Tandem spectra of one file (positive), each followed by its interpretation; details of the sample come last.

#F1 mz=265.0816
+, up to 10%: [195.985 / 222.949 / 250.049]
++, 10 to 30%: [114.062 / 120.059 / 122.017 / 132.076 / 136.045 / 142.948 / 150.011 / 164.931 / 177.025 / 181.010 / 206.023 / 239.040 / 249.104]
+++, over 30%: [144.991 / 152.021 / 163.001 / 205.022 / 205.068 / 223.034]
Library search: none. Tentative formulas, best first: C10H12F3N2O3+ 0.18. Neutral losses: C3H6 to 223.034. It comes off at 0.3 min.

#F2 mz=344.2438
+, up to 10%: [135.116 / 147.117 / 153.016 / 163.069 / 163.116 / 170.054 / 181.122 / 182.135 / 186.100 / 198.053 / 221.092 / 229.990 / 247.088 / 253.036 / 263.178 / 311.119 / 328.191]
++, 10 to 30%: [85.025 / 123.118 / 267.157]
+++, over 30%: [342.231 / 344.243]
Tentative composition C18H34NO5+. The call may need more than this one scan. It comes off at 2.7 min.

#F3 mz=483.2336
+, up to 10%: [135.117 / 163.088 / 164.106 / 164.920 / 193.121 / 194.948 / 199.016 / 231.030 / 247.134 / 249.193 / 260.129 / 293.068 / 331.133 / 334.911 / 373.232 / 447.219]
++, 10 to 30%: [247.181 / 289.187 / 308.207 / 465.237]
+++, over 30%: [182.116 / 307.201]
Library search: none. Formula: undetermined. Neutral losses: C6H8O6 to 307.201. Low-mass fragments fit 135.117 C10H15+. It comes off at 3.0 min.

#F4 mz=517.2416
+, up to 10%: [102.054 / 159.026 / 218.035 / 258.109 / 302.218 / 305.101 / 341.086 / 348.986 / 359.223 [C22H31O4+] / 367.010 / 371.060 / 393.989 / 394.701 / 420.862 / 422.829 / 434.494 / 453.198 / 477.246]
++, 10 to 30%: [342.215]
+++, over 30%: [199.021 [C6H8NaO6+] / 341.215 [C15H33O8+] / 517.239 [precursor]]
Tentative composition C26H38NaO9+. This scan alone may not settle the call. It comes off at 3.6 min.

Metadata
Sample origin: Homo sapiens
MS platform: maXis
Sample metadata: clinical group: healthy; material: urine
Study: DrugMetabolism
